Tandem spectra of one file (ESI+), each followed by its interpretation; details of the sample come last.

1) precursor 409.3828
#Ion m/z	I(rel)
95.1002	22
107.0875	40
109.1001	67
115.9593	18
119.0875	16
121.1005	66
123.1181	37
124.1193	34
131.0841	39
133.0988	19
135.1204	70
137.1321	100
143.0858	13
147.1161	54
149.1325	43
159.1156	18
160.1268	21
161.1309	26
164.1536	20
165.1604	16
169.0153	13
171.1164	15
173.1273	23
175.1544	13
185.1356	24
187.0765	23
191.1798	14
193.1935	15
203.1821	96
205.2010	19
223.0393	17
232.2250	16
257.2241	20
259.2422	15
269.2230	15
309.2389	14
Ion formula probably C30H49+. Much of the strong signal is not assigned to this ion. Eluted at 602 s.

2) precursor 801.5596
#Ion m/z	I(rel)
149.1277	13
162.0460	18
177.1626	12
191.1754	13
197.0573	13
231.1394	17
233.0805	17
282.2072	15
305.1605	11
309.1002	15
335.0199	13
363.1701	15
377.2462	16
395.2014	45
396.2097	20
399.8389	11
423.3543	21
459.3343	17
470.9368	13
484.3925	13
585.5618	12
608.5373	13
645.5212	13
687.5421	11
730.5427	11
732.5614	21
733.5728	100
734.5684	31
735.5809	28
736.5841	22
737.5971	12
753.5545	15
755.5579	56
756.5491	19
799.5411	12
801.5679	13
Mass differences fit CH2O2 to 755.5579, CH4S to 753.5545. Eluted at 646 s.

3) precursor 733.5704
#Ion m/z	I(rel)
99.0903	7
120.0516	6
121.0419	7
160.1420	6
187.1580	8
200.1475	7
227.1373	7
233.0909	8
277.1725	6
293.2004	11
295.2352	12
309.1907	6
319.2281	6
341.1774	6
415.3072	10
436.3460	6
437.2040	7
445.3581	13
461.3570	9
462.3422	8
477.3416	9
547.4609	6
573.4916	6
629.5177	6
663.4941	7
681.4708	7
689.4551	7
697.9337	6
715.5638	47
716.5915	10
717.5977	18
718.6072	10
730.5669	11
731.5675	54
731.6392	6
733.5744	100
Mass differences fit H2O to 715.5638. By mass alone: 99.0903 C5H11N2+. Eluted at 650 s.

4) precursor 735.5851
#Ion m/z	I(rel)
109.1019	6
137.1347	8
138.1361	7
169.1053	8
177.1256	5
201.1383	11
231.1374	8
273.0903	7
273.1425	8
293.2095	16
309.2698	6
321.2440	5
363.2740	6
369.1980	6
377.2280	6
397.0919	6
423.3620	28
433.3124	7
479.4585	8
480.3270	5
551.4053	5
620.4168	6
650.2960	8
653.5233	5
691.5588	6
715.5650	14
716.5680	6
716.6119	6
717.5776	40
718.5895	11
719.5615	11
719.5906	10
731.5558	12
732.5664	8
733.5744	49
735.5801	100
Mass differences fit H2O to 717.5776. By mass alone: 109.1019 C8H13+. Eluted at 661 s.

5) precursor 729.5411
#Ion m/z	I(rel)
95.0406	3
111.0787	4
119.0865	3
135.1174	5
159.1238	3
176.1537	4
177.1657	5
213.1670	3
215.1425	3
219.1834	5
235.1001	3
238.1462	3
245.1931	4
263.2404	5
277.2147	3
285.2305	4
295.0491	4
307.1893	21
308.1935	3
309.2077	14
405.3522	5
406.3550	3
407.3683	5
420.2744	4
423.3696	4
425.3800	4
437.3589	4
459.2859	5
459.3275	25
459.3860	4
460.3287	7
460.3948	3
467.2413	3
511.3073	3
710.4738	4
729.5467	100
By mass alone: 135.1174 C10H15+, 119.0865 C9H11+. Eluted at 585 s.

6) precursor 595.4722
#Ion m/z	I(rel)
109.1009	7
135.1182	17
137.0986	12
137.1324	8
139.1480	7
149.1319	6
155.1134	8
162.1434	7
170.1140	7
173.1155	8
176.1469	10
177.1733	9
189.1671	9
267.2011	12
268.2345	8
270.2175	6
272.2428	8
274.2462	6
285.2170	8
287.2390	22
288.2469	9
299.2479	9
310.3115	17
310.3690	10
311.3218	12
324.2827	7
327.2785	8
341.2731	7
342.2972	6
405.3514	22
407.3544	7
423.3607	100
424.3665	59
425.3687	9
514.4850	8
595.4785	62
By mass alone: 149.1319 C11H17+, 139.1480 C10H19+, 137.1324 C10H17+, 109.1009 C8H13+. Eluted at 591 s.

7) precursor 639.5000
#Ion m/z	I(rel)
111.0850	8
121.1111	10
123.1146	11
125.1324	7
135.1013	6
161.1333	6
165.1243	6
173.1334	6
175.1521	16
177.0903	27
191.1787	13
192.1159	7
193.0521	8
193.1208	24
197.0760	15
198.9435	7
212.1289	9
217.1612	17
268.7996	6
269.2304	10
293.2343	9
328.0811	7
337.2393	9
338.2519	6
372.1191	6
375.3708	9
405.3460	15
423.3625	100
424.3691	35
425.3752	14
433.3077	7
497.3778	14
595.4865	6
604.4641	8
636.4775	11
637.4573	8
By mass alone: 161.1333 C12H17+, 135.1013 C6H15O3+, 125.1324 C9H17+. Eluted at 584 s.

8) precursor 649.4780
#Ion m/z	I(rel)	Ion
109.1029	4
115.0907	4
117.9638	3
161.1304	4
167.9807	3
169.0321	3
177.1641	4	C13H21+
179.1477	3
195.0971	6	C9H16NaO3+
195.1423	3
199.0870	3
210.9545	4
211.0945	91
212.0990	5
225.1112	7	C12H17O4+
226.1234	3
227.1273	7	C12H19O4+
228.1336	3
241.1018	7	C19H13+
256.9959	3
353.2581	4
407.3627	6
423.3610	3
424.3656	3
485.4012	3
602.0206	3
606.4510	3
615.5565	3
617.4535	100	C39H62NaO4+
617.5357	3
618.4554	30
619.4638	5	C39H64NaO4+
628.4937	3
647.3514	3
647.4591	23
649.4779	48	precursor
Ion C40H66NaO5+, likely [M+Na]+ of C40H66O5; structure open. Class: Prenol lipids. Estimated probability 0.85. Eluted at 595 s.

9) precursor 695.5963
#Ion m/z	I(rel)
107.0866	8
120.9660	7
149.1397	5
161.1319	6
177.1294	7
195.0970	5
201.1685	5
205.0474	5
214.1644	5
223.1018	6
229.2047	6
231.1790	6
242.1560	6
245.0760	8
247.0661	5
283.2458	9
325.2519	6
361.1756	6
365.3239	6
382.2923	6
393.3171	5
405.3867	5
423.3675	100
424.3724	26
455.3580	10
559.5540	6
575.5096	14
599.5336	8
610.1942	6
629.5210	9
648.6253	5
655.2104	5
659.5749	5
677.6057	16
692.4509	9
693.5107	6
By mass alone: 161.1319 C12H17+, 149.1397 C5H17N4O+, 107.0866 C8H11+. Eluted at 661 s.

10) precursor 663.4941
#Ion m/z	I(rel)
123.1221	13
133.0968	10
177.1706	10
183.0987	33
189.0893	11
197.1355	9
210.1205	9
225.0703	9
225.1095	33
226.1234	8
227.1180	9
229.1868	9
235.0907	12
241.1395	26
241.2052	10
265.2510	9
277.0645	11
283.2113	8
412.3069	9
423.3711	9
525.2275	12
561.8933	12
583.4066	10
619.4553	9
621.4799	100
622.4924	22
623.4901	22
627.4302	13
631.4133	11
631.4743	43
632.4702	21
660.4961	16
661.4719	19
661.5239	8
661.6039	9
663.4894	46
Mass differences fit C2H2O to 621.4799. Eluted at 613 s.

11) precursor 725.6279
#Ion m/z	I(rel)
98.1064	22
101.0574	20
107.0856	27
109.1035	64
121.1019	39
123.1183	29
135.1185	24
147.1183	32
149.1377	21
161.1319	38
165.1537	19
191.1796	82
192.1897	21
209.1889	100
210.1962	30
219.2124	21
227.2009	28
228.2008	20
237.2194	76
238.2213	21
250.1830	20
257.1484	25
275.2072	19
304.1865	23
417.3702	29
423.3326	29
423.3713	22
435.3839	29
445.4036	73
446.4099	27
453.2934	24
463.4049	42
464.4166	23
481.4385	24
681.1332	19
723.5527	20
By mass alone: 161.1319 C12H17+, 121.1019 C9H13+, 107.0856 C8H11+. Eluted at 610 s.

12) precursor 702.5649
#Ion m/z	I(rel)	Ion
95.0839	12	C7H11+
109.1006	25	C8H13+
121.1011	26	C9H13+
125.1006	12
133.1003	14	C10H13+
151.1547	18
163.1496	13
181.0894	11
183.1004	13	C10H15O3+
188.1472	14
189.1622	20	C14H21+
191.1779	24	C14H23+
199.1467	20	C15H19+
203.1287	30	C10H19O4+
213.1649	18	C16H21+
217.1577	36	C15H21O+
217.1979	17
227.1817	34
267.1782	11	C12H27O6+
284.2467	12
285.2232	36
299.2581	12	C18H35O3+
327.2718	18
340.2715	13
377.0201	14
405.3477	100
406.2027	13
406.3488	69	C22H48NO5+
407.3727	17
423.3641	89	C30H47O+
424.3698	20
437.3452	13
498.7072	12
635.5073	15	C42H67O4+
643.5080	13
670.5496	12
Ion formula probably C43H76NO6+. Estimated probability 0.72. Eluted at 609 s.

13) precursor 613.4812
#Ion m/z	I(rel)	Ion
123.1000	5
123.1275	6
161.1002	5
163.0367	5
175.1119	6	C12H15O+
189.1179	5
203.1828	5
207.1718	8
209.1188	4
215.0377	7
217.2002	7
219.1746	5	C15H23O+
231.2155	5
233.1901	6	C16H25O+
237.2190	5	C16H29O+
238.1554	6
241.1982	5
243.1665	5
278.2574	5
309.2501	5
329.2844	11	C23H37O+
351.2942	5
355.2193	6
379.1730	5
389.0651	6
411.3611	100	C29H47O+
412.3663	35
413.3735	5	C29H49O+
424.3588	7
439.3584	6	C30H47O2+
555.4650	5
569.4585	5	C37H61O4+
573.9686	5
581.3677	4
611.4737	7
611.5024	7
Ion formula probably C39H65O5+. Estimated probability 0.81. Eluted at 595 s.

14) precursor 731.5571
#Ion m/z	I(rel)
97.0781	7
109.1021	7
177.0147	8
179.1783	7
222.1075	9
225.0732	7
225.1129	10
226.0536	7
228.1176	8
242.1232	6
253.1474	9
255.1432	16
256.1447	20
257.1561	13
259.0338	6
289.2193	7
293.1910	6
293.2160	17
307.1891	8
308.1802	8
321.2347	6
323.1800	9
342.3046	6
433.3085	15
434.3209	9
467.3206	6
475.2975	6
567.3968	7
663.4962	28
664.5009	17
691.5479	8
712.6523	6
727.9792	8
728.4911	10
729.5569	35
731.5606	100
Mass differences fit C5H8 to 663.4962. By mass alone: 109.1021 C8H13+. Eluted at 638 s.

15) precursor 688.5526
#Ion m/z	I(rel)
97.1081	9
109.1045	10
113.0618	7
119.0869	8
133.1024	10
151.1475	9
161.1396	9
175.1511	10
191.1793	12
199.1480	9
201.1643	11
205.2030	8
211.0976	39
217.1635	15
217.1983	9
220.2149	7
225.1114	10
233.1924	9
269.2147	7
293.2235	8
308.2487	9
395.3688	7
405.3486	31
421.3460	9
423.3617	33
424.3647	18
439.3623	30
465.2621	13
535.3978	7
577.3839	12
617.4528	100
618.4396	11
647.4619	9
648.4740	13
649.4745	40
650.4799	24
By mass alone: 161.1396 C6H17N4O+, 151.1475 C11H19+. Eluted at 596 s.

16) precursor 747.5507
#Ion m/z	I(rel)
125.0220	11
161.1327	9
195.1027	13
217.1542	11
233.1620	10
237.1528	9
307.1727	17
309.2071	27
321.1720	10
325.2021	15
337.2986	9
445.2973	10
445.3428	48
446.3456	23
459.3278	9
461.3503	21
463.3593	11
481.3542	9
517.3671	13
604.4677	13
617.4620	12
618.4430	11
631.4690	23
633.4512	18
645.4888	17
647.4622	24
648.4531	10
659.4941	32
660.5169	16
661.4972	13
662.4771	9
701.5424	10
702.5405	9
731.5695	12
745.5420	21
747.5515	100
Mass differences fit CH2O2 to 701.5424. By mass alone: 161.1327 C12H17+. Eluted at 600 s.

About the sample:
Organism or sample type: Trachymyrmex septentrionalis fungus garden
MS platform: maXis
Material: fungus garden
Extract: DCM:MeOH 2:1
Method: C18 UHPLC, maXis Q-TOF ESI
Dataset: 20180213 NSF FGA metadata MassIVE
